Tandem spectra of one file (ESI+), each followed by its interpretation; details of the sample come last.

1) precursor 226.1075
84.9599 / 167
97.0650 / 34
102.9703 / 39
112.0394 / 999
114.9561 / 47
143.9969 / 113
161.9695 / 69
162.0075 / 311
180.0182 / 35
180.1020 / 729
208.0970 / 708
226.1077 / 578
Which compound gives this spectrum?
C11H16NO4+; most likely C11H15NO4 as [M+H]+. No structure assigned. This scan alone may not settle the call. It comes off at 6.5 min.
Peaks: 112.0394 C5H6NO2+ | 180.1020 C10H14NO2+ loss of CH2O2 | 208.0970 C11H14NO3+ loss of H2O | 226.1077 C11H16NO4+ (precursor)

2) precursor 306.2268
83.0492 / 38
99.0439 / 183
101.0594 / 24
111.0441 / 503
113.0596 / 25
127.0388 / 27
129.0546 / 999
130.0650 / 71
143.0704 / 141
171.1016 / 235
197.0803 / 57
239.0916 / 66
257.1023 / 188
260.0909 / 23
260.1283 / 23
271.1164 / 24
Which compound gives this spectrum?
Candidate ion formulas, none certain: C15H32NO5+ (59% of fragment height). It comes off at 8.0 min.

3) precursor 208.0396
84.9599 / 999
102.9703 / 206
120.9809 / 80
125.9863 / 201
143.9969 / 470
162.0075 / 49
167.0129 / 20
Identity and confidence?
Likely calcium adduct ion: CaC7H10N3O2+. It comes off at 8.2 min.

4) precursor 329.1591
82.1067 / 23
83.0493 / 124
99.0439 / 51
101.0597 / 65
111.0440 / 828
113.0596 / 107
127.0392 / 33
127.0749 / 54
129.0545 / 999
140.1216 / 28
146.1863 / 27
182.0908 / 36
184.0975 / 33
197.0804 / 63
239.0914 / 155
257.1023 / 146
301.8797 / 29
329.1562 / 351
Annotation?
Ion formula probably C16H25O7+. It comes off at 7.9 min.
Peaks: 83.0493 C5H7O+ | 99.0439 C5H7O2+ | 101.0597 C5H9O2+ | 111.0440 C6H7O2+ | 113.0596 C6H9O2+ | 127.0749 C7H11O2+ | 129.0545 C6H9O3+ | 197.0804 C10H13O4+ | 239.0914 C12H15O5+ loss of C4H10O2 | 257.1023 C12H17O6+ loss of C4H8O | 329.1562 C16H25O7+ (precursor)

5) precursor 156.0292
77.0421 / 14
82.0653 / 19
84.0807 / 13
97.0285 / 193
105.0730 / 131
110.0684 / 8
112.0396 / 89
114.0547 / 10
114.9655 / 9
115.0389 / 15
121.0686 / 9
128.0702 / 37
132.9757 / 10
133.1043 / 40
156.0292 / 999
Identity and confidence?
C6H6NO4+; most likely C6H5NO4 as [M+H]+. No structure assigned. It comes off at 7.2 min.
Peaks: 97.0285 C5H5O2+ loss of CHNO2 | 112.0396 C5H6NO2+ loss of CO2 | 156.0292 C6H6NO4+ (precursor)

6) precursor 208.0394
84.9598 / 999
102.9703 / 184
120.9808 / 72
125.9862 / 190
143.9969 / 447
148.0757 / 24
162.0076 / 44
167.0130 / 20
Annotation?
Likely calcium adduct ion: CaC7H10N3O2+. It comes off at 7.5 min.

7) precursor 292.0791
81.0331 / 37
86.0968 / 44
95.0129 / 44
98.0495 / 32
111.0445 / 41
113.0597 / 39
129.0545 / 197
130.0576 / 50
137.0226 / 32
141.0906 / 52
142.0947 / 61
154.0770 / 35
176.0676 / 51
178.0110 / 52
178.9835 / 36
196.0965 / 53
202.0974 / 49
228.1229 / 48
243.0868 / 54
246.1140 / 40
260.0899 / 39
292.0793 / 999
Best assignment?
C12H15NNaO6+; most likely C12H15NO6 as [M+Na]+. No structure assigned. Class: Carboxylic acids and derivatives. Another ion of the same compound would help confirm this. It comes off at 7.2 min.
Peaks: 81.0331 C5H5O+ | 86.0968 C5H12N+ | 95.0129 C5H3O2+ | 111.0445 C6H7O2+ | 113.0597 C6H9O2+ | 129.0545 C6H9O3+ | 137.0226 C7H5O3+ | 141.0906 C8H13O2+ | 154.0770 C12H10+• | 176.0676 C8H11NNaO2+ | 178.0110 C6H5NNaO4+ | 196.0965 C10H14NO3+ loss of C2HNaO3 | 202.0974 C11H15NaO2+• | 243.0868 C11H15O6+ loss of CNNa | 292.0793 C12H15NNaO6+ (precursor)

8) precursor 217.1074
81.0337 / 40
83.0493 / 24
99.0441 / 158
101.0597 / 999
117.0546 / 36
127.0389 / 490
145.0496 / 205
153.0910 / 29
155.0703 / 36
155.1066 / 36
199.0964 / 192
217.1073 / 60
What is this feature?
Ion formula probably C10H17O5+. It comes off at 6.6 min.
Peaks: 99.0441 C5H7O2+ | 101.0597 C5H9O2+ | 127.0389 C6H7O3+ loss of C4H10O2 | 145.0496 C6H9O4+ loss of C4H8O | 199.0964 C10H15O4+ loss of H2O | 217.1073 C10H17O5+ (precursor)

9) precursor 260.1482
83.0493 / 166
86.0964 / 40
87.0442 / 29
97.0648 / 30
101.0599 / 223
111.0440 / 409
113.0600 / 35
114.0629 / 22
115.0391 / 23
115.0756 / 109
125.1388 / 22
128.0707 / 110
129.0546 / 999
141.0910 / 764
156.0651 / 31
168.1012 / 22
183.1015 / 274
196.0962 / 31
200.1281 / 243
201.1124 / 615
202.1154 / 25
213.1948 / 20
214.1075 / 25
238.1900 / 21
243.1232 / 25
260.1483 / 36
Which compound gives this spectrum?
Ion formula probably C12H22NO5+. It comes off at 6.9 min.
Peaks: 83.0493 C5H7O+ | 101.0599 C5H9O2+ | 111.0440 C6H7O2+ | 115.0756 C6H11O2+ | 128.0707 C6H10NO2+ | 129.0546 C6H9O3+ | 141.0910 C8H13O2+ | 183.1015 C10H15O3+ loss of C2H7NO2 | 200.1281 C10H18NO3+ loss of C2H4O2 | 201.1124 C10H17O4+ loss of C2H5NO | 260.1483 C12H22NO5+ (precursor)

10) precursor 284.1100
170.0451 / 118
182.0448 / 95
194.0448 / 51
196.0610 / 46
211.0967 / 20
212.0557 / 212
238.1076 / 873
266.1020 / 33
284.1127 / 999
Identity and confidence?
Ion formula probably C13H18NO6+. It comes off at 6.5 min.
Peaks: 170.0451 C7H8NO4+ | 182.0448 C8H8NO4+ | 194.0448 C9H8NO4+ loss of C4H10O2 | 196.0610 C9H10NO4+ loss of C4H8O2 | 212.0557 C9H10NO5+ loss of C4H8O | 238.1076 C12H16NO4+ loss of CH2O2 | 284.1127 C13H18NO6+ (precursor)

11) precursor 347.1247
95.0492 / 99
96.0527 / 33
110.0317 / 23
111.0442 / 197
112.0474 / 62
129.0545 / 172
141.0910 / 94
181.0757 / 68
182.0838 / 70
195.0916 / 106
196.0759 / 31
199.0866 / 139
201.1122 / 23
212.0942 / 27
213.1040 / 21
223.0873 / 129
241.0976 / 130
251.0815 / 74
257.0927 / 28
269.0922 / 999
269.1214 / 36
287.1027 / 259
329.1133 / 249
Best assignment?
C17H19N2O6+; most likely C17H18N2O6 as [M+H]+. No structure assigned. It comes off at 8.4 min.
Chance of each structure for C17H18N2O6 [M+H]+: COC(=O)C(O)C(O)c1cc2c([nH]c3ccccc32)c(C(O)CO)n1 (in silico) (0.12) | not listed (0.88)
Peaks: 95.0492 C6H7O+ | 111.0442 C6H7O2+ | 129.0545 C6H9O3+ | 141.0910 C8H13O2+ | 181.0757 C12H9N2+ | 195.0916 C13H11N2+ | 199.0866 C12H11N2O+ | 223.0873 C14H11N2O+ | 241.0976 C14H13N2O2+ | 251.0815 C15H11N2O2+ loss of C2H8O4 | 269.0922 C15H13N2O3+ loss of C2H6O3 | 287.1027 C15H15N2O4+ loss of C2H4O2 | 329.1133 C17H17N2O5+ loss of H2O

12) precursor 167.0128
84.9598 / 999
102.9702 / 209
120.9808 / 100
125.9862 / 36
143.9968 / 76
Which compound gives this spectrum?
Reads as inorganic or metal-containing ion. It comes off at 7.8 min.

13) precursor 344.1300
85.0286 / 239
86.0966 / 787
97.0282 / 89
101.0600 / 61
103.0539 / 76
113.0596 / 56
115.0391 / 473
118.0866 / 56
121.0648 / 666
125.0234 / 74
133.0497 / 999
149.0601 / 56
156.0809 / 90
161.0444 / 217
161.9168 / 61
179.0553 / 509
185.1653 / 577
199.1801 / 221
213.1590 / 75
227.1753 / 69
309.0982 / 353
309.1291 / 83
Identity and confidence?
Low-mass fragments fit 156.0809 C11H10N+, 125.0234 C6H5O3+, 121.0648 C8H9O+, 118.0866 C5H12NO2+, 115.0391 C5H7O3+, 103.0539 C8H7+, 101.0600 C5H9O2+, 86.0966 C5H12N+, 85.0286 C4H5O2+. It comes off at 6.8 min.

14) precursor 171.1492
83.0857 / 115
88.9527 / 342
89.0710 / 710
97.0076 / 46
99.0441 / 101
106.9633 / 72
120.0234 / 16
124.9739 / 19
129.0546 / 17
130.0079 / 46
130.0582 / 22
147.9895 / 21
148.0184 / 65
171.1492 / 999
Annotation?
C9H19N2O+; most likely C9H18N2O as [M+H]+. No structure assigned. This scan alone may not settle the call. It comes off at 7.9 min.
Peaks: 83.0857 C6H11+ loss of C3H8N2O | 89.0710 C3H9N2O+ loss of C6H10 | 171.1492 C9H19N2O+ (precursor)

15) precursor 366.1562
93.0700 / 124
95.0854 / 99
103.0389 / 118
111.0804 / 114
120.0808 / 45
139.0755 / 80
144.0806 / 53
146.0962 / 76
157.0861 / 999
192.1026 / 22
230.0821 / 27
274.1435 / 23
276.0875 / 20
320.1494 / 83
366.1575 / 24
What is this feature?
Candidate ion formulas, none certain: C18H24NO7+ (100% of fragment height). If C18H24NO7+: assigned ions: 320.1494 C17H22NO5+, 157.0861 C8H13O3+, 146.0962 C10H12N+, 144.0806 C10H10N+, 139.0755 C8H11O2+, 120.0808 C8H10N+, 111.0804 C7H11O+, 103.0389 C4H7O3+, 95.0854 C7H11+, 93.0700 C7H9+. It comes off at 8.4 min.

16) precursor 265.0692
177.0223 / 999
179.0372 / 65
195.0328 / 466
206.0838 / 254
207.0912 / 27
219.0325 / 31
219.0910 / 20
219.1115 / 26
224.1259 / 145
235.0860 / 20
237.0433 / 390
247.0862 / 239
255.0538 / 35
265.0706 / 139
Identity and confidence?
Composition C12H10N4NaO2+; not identified further. Another ion of the same compound would help confirm this. It comes off at 8.1 min.

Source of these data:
Species: Serratia plymuthica
Instrument: Q-Exactive
Preparation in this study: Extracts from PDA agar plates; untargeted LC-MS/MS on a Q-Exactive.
Treatment: monoculture
Medium: PDA agar
Study: Fusarium - Serratia Interaction
Accession: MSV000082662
